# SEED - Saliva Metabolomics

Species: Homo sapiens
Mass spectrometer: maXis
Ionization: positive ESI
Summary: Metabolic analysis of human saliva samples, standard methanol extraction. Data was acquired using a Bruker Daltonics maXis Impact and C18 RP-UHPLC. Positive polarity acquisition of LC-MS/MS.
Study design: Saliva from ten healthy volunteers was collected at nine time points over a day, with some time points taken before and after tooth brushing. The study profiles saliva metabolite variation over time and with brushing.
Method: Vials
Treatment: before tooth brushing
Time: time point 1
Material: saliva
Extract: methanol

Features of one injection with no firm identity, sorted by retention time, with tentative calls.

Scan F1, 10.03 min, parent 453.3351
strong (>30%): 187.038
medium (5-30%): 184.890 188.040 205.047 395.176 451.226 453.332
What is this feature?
Ion formula probably C28H46NaO3+.
Peak formulas, by exact mass: m/z 453.332 C28H46NaO3+ (precursor); m/z 187.038 C9H8NaO3+
Structure candidates for C28H46O3 [M+Na]+, most likely first: Cc1c(O)cc2c(c1C=O)OC(C)(CCCC(C)CCCC(C)CCCC(C)C)CC2 0.11; Cc1cc(O)c(C=O)c2c1OC(C)(CCCC(C)CCCC(C)CCCC(C)C)CC2 0.10; CC(=O)c1c(O)ccc2c1OC(C)(CCCC(C)CCCC(C)CCCC(C)C)CC2 0.06; CC(=O)c1cc2c(cc1O)OC(C)(CCCC(C)CCCC(C)CCCC(C)C)CC2 0.04; other 0.69

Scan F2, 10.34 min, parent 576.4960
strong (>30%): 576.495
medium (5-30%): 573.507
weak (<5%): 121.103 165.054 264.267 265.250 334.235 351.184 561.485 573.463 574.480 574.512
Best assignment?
Composition C34H67NNaO4+; not identified further. This ion alone may not settle the call.

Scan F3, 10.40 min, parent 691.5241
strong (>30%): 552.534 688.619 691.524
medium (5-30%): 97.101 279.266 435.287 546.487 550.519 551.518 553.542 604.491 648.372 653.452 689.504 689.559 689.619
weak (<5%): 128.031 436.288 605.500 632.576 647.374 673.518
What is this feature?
Composition C38H72N2NaO7+; not identified further. Likely class: Carboxylic acids and derivatives. This ion alone may not settle the call.
Peak formulas, by exact mass: m/z 691.524 C38H72N2NaO7+ (precursor); m/z 673.518 C38H70N2NaO6+; m/z 604.491 C35H67NNaO5+; m/z 552.534 C35H70NO3+; m/z 435.287 C22H40N2NaO5+; m/z 279.266 C17H36NaO+; m/z 128.031 C3H7NNaO3+; m/z 97.101 C7H13+

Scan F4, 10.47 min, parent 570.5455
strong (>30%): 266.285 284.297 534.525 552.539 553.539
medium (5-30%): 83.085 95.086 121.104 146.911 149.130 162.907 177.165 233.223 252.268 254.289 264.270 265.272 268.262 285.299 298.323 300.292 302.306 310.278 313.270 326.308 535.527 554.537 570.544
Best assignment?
Tentatively the lipid Cer 35:0;O3 (C35H71NO4, [M+H]+).
Peak formulas, by exact mass: m/z 570.544 C35H72NO4+ (precursor); m/z 552.539 C35H70NO3+; m/z 534.525 C35H68NO2+; m/z 326.308 C20H40NO2+; m/z 302.306 C18H40NO2+; m/z 300.292 C18H38NO2+; m/z 284.297 C18H38NO+; m/z 268.262 C17H34NO+; m/z 266.285 C18H36N+; m/z 264.270 C18H34N+; m/z 252.268 C17H34N+; m/z 177.165 C13H21+; m/z 95.086 C7H11+; m/z 83.085 C6H11+

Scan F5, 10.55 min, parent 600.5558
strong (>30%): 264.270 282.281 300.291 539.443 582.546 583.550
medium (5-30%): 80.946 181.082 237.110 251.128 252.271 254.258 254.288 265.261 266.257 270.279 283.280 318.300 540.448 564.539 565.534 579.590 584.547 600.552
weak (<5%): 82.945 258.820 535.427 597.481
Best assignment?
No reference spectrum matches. Candidate ion formulas, none certain: C36H74NO5+ 0.96. If right, neutral C36H73NO5, [M+H]+. Under C36H74NO5+: fragment formulas: 582.546 C36H72NO4+, 564.539 C36H70NO3+, 318.300 C18H40NO3+, 300.291 C18H38NO2+, 282.281 C18H36NO+, 270.279 C17H36NO+, 264.270 C18H34N+, 252.271 C17H34N+. Precursor loses H2O to 582.546, 2 H2O to 564.539.

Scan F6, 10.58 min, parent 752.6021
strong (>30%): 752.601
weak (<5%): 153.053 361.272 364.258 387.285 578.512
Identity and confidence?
Tentatively the lipid HexCer 36:0;O2 (C42H83NO8, [M+Na]+). This ion alone may not settle the call.
Peak formulas, by exact mass: m/z 752.601 C42H83NNaO8+ (precursor); m/z 153.053 C6H10NaO3+

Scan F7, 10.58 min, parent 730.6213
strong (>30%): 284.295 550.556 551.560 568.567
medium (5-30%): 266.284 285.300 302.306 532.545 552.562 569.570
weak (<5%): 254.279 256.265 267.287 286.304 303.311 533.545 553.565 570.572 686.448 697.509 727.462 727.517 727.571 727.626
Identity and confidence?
Likely the lipid HexCer 36:0;O2 (C42H83NO8, [M+H]+).
Peak formulas, by exact mass: m/z 568.567 C36H74NO3+; m/z 550.556 C36H72NO2+; m/z 532.545 C36H70NO+; m/z 302.306 C18H40NO2+; m/z 284.295 C18H38NO+; m/z 266.284 C18H36N+

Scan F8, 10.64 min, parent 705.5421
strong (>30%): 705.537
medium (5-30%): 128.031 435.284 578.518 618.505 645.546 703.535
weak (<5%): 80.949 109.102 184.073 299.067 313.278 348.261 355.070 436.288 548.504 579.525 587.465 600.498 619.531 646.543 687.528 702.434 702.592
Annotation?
C39H74N2NaO7+; most likely C39H74N2O7 as [M+Na]+. No structure assigned. Likely class: Carboxylic acids and derivatives. This scan alone may not settle the call.
Peak formulas, by exact mass: m/z 687.528 C39H72N2NaO6+; m/z 646.543 C38H73NNaO5+; m/z 618.505 C36H69NNaO5+; m/z 579.525 C37H68N2NaO+; m/z 435.284 C22H40N2NaO5+; m/z 128.031 C3H7NNaO3+; m/z 109.102 C8H13+
Structure candidates for C39H74N2O7 [M+Na]+, most likely first: CC(C)CCCCCCCCCCCCCC(=O)OC(CCCCCCCCCCCC(C)C)CC(=O)NCC(=O)NC(CO)C(=O)O 0.22; CCCCCCCCCCCCCCCCC(=O)OC(CCCCCCCC)CCCCCCCC(=O)NCC(=O)NC(CO)C(=O)O 0.17; other 0.61

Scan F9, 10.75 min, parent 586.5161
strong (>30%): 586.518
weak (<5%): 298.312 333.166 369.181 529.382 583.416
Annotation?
Composition C36H69NNaO3+; not identified further. This ion alone may not settle the call.

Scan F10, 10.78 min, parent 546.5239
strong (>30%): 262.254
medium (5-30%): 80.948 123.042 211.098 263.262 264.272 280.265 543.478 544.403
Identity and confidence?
Tentatively the lipid Cer 36:2;O2 (C36H69NO3, [M+H-H2O]+). This ion alone may not settle the call.
Peak formulas, by exact mass: m/z 280.265 C18H34NO+; m/z 262.254 C18H32N+

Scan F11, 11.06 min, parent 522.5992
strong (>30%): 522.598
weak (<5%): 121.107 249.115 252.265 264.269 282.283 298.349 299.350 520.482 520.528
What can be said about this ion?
Ion formula probably C36H76N+.

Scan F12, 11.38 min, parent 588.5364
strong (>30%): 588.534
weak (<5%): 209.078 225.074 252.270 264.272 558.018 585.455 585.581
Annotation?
Composition C36H71NNaO3+; not identified further. This ion alone may not settle the call.

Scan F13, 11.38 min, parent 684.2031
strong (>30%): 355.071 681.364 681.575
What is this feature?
Likely siloxane background ion. This scan alone may not settle the call.

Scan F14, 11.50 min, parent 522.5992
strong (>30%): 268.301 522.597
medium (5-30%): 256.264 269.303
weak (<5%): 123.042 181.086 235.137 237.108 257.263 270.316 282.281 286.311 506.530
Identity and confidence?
Ion formula probably C36H76N+. This scan alone may not settle the call.
Peak formulas, by exact mass: m/z 522.597 C36H76N+ (precursor); m/z 270.316 C18H40N+; m/z 268.301 C18H38N+

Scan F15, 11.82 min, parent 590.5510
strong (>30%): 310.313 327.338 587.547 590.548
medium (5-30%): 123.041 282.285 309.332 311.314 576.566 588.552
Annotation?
Ion formula probably C36H73NNaO3+. This ion alone may not settle the call.

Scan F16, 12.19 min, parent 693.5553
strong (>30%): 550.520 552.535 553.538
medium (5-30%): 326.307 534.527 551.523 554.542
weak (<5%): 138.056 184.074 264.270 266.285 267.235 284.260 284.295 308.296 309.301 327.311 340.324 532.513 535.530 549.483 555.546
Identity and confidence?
Tentatively the lipid PE-Cer 35:0;O3 (C37H77N2O7P, [M+H]+).
Peak formulas, by exact mass: m/z 552.535 C35H70NO3+; m/z 550.520 C35H68NO3+; m/z 534.527 C35H68NO2+; m/z 326.307 C20H40NO2+; m/z 308.296 C20H38NO+
